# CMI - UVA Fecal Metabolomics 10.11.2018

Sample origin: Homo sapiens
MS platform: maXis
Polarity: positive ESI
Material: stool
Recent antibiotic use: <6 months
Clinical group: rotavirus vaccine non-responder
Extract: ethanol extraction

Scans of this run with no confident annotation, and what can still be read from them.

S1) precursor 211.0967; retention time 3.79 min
strong (>30%): 105.033 [C7H5O+ benzoyl] 149.060 [C9H9O2+ loss of C2H6O2]
medium (5-30%): 106.035 150.063
weak (<5%): 149.020
Result: [M+H]+ of C11H14O4, probably 2-(2-Hydroxyethoxy)ethyl benzoate, O=C(OCCOCCO)c1ccccc1. This scan alone may not settle the call. Estimated probability 0.77.
Structure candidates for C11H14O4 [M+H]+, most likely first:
  2-(2-Hydroxyethoxy)ethyl benzoate, O=C(OCCOCCO)c1ccccc1, p=0.77
  not listed, p=0.23

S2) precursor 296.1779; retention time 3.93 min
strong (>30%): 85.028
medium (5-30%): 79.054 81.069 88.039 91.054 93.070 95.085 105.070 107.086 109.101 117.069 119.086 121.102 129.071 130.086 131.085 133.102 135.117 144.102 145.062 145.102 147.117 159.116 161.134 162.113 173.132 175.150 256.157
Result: Small ions: 173.132 C13H17+, 147.117 C11H15+, 135.117 C10H15+, 133.102 C10H13+, 121.102 C9H13+, 119.086 C9H11+, 109.101 C8H13+, 107.086 C8H11+, 105.070 C8H9+, 95.085 C7H11+, 93.070 C7H9+, 91.054 C7H7+, 88.039 C3H6NO2+, 85.028 C4H5O2+, 81.069 C6H9+, 79.054 C6H7+.

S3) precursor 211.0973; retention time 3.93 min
strong (>30%): 105.033 [C7H5O+ loss of C4H10O3] 149.059 [C9H9O2+ loss of C2H6O2]
medium (5-30%): 82.989 150.063
weak (<5%): 106.036 149.020
Result: C11H15O4+; most likely C11H14O4 as [M+H]+. No structure assigned. This scan alone may not settle the call. Estimated probability 0.83.
Structure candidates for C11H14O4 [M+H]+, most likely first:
  2-(2-Hydroxyethoxy)ethyl benzoate, O=C(OCCOCCO)c1ccccc1, p=0.30
  2-(methoxymethoxy)ethyl benzoate, COCOCCOC(=O)c1ccccc1, p=0.04
  not listed, p=0.66

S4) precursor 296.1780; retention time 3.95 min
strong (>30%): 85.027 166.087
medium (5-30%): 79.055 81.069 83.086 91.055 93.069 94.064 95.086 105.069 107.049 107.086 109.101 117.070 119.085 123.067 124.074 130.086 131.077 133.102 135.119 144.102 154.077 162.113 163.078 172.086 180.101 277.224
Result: Small ions: 133.102 C10H13+, 119.085 C9H11+, 117.070 C9H9+, 109.101 C8H13+, 107.086 C8H11+, 107.049 C7H7O+, 95.086 C7H11+, 91.055 C7H7+, 83.086 C6H11+, 79.055 C6H7+.

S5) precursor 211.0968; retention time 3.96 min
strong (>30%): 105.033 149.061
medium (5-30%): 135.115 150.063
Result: Composition C11H15O4+; not identified further. This scan alone may not settle the call. Some main peaks are unassigned, so the spectrum may be mixed.

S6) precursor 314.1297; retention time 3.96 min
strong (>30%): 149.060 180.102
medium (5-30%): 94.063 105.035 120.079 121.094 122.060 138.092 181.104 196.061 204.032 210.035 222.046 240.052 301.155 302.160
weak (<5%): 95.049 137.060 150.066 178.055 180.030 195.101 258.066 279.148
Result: Small ions: 122.060 C7H8NO+.

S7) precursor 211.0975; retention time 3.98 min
strong (>30%): 105.034 [C7H5O+ loss of C4H10O3] 149.060 [C9H9O2+ loss of C2H6O2]
medium (5-30%): 133.092 150.063 151.067
weak (<5%): 106.038 130.998 153.021 172.950 175.153 178.092 195.115
Result: C11H15O4+; most likely C11H14O4 as [M+H]+. No structure assigned. This scan alone may not settle the call. Estimated probability 0.92.
Structure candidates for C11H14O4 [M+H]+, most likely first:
  2-(2-Hydroxyethoxy)ethyl benzoate, O=C(OCCOCCO)c1ccccc1, p=0.34
  2-(methoxymethoxy)ethyl benzoate, COCOCCOC(=O)c1ccccc1, p=0.18
  not listed, p=0.48

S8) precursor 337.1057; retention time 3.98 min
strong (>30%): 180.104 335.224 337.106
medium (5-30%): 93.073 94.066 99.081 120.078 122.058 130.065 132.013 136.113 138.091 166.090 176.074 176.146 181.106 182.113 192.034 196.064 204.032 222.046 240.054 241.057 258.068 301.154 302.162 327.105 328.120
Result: Composition C18H18NaO5+; not identified further. This ion alone may not settle the call.

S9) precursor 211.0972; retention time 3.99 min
strong (>30%): 105.032 149.061 [C9H9O2+ loss of C2H6O2]
medium (5-30%): 77.039 [C6H5+ phenyl] 82.988 106.037 150.071
weak (<5%): 96.047 177.166
Result: [M+H]+ of C11H14O4, probably 2-(2-Hydroxyethoxy)ethyl benzoate, O=C(OCCOCCO)c1ccccc1. This scan alone may not settle the call. Estimated probability 0.71.
Structure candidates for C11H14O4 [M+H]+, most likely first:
  2-(2-Hydroxyethoxy)ethyl benzoate, O=C(OCCOCCO)c1ccccc1, p=0.71
  not listed, p=0.29

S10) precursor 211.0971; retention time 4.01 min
strong (>30%): 105.034 [C7H5O+ loss of C4H10O3] 149.060 [C9H9O2+ loss of C2H6O2]
medium (5-30%): 106.037 150.064
weak (<5%): 81.070 [C6H9+ loss of C5H6O4] 87.077 135.082 175.111
Result: Tentatively 2-(2-Hydroxyethoxy)ethyl benzoate, O=C(OCCOCCO)c1ccccc1 (C11H14O4, [M+H]+). Class: Benzene and substituted derivatives. This scan alone may not settle the call. Estimated probability 0.66.
Structure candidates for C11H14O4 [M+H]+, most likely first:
  2-(2-Hydroxyethoxy)ethyl benzoate, O=C(OCCOCCO)c1ccccc1, p=0.66
  not listed, p=0.34

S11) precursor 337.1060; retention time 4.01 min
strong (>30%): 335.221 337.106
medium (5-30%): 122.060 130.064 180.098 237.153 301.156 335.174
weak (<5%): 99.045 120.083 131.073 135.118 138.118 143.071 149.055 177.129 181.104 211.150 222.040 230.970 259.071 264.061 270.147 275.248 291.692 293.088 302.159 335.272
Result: Small ions: 143.071 C7H11O3+, 122.060 C7H8NO+.

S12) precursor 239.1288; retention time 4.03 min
strong (>30%): 105.033 [C7H5O+ loss of C6H14O3] 163.076 [C10H11O2+ loss of C3H8O2]
medium (5-30%): 77.037 164.080
weak (<5%): 79.056 123.083 197.014
Result: C13H19O4+; most likely C13H18O4 as [M+H]+. No structure assigned. Class: Benzene and substituted derivatives. This scan alone may not settle the call. Estimated probability 0.93.
Structure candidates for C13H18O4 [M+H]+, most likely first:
  1-(2-hydroxypropoxy)propan-2-yl benzoate, CC(O)COCC(C)OC(=O)c1ccccc1, p=0.17
  1-(1-hydroxypropan-2-yloxy)propan-2-yl benzoate, CC(CO)OCC(C)OC(=O)c1ccccc1, p=0.08
  2-(2-hydroxypropoxy)propyl benzoate, CC(O)COC(C)COC(=O)c1ccccc1, p=0.08
  3-(3-hydroxypropoxy)propyl benzoate, O=C(OCCCOCCCO)c1ccccc1, p=0.05
  2-(1-hydroxypropan-2-yloxy)propyl benzoate, CC(CO)OC(C)COC(=O)c1ccccc1, p=0.04
  not listed, p=0.58

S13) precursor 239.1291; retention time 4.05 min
strong (>30%): 105.033 [C7H5O+ loss of C6H14O3] 163.076 [C10H11O2+ loss of C3H8O2]
medium (5-30%): 91.054 [C7H7+ loss of C6H12O4] 106.038 117.089 134.091 164.078
weak (<5%): 181.128 195.028
Result: C13H19O4+; most likely C13H18O4 as [M+H]+. No structure assigned. This scan alone may not settle the call. Estimated probability 0.91.
Structure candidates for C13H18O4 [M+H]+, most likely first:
  1-(2-hydroxypropoxy)propan-2-yl benzoate, CC(O)COCC(C)OC(=O)c1ccccc1, p=0.17
  1-(1-hydroxypropan-2-yloxy)propan-2-yl benzoate, CC(CO)OCC(C)OC(=O)c1ccccc1, p=0.08
  2-(2-hydroxypropoxy)propyl benzoate, CC(O)COC(C)COC(=O)c1ccccc1, p=0.08
  3-(3-hydroxypropoxy)propyl benzoate, O=C(OCCCOCCCO)c1ccccc1, p=0.05
  2-(1-hydroxypropan-2-yloxy)propyl benzoate, CC(CO)OC(C)COC(=O)c1ccccc1, p=0.04
  not listed, p=0.58

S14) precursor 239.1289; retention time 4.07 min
strong (>30%): 105.034 [C7H5O+ loss of C6H14O3] 163.076 [C10H11O2+ loss of C3H8O2]
medium (5-30%): 106.038 117.092 [C6H13O2+ loss of C7H6O2] 164.078
weak (<5%): 95.085 [C7H11+ loss of C6H8O4] 116.013 181.075 222.159
Result: C13H19O4+; most likely C13H18O4 as [M+H]+. No structure assigned. This scan alone may not settle the call. Estimated probability 0.93.
Structure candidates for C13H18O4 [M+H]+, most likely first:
  1-(2-hydroxypropoxy)propan-2-yl benzoate, CC(O)COCC(C)OC(=O)c1ccccc1, p=0.17
  1-(1-hydroxypropan-2-yloxy)propan-2-yl benzoate, CC(CO)OCC(C)OC(=O)c1ccccc1, p=0.08
  2-(2-hydroxypropoxy)propyl benzoate, CC(O)COC(C)COC(=O)c1ccccc1, p=0.08
  3-(3-hydroxypropoxy)propyl benzoate, O=C(OCCCOCCCO)c1ccccc1, p=0.05
  2-(1-hydroxypropan-2-yloxy)propyl benzoate, CC(CO)OC(C)COC(=O)c1ccccc1, p=0.04
  not listed, p=0.58

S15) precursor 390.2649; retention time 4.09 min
strong (>30%): 85.028 [C4H5O2+] 388.308 390.266 [C23H36NO4+ precursor]
medium (5-30%): 86.032 91.053 [C7H7+] 105.071 119.086 [C9H11+] 144.103 [C7H14NO2+] 183.066 [C9H11O4+] 201.166 331.193
weak (<5%): 117.070 [C9H9+] 121.102 135.116 157.052 161.132 [C12H17+] 229.165 247.092 371.254
Result: Best ion formula, uncertain: C23H36NO4+. This scan alone may not settle the call. Estimated probability 0.88.

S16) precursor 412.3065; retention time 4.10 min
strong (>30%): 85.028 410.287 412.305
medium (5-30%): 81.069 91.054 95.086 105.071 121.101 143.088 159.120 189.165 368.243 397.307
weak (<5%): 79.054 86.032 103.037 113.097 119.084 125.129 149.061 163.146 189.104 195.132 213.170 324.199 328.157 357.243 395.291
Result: Composition C23H42NO5+; not identified further.

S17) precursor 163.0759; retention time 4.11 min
strong (>30%): 105.033 [C7H5O+ loss of C3H6O] 163.076 [C10H11O2+ precursor]
medium (5-30%): 106.034 118.085 139.050 144.080
weak (<5%): 104.008 121.105 124.090
Result: Composition C10H11O2+; not identified further. This scan alone may not settle the call. Estimated probability 0.95.
Structure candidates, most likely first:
  Benzoylacetone, CC(=O)CC(=O)c1ccccc1 as [M+H]+, p=0.25
  2-hydroxypropyl benzoate, CC(O)COC(=O)c1ccccc1 as [M+H-H2O]+, p=0.09
  Allyl benzoate, C=CCOC(=O)c1ccccc1 as [M+H]+, p=0.05
  not listed, p=0.61

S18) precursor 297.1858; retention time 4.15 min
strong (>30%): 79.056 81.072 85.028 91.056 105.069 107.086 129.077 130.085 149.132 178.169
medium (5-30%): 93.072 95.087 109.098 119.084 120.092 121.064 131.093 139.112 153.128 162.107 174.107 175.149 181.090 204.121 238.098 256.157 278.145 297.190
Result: Best ion formula, uncertain: C20H25O2+. Some main peaks are unassigned, so the spectrum may be mixed.

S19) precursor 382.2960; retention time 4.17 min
strong (>30%): 85.028 [C4H5O2+] 382.297 [C22H40NO4+ precursor]
medium (5-30%): 109.101 [C8H13+] 123.118 [C9H15+] 144.103
weak (<5%): 79.054 [C6H7+] 81.070 [C6H9+] 84.081 [C5H10N+] 86.032 93.068 111.116 [C8H15+] 121.103 123.082 125.099 132.008 151.115 153.129 163.146 171.067 203.180 [C15H23+ loss of C7H17NO4] 204.182 227.123 241.147 253.142 255.159 [C14H23O4+ loss of C8H17N] 267.174 336.216 367.301
Result: Composition C22H40NO4+; not identified further. This scan alone may not settle the call. Estimated probability 0.92.
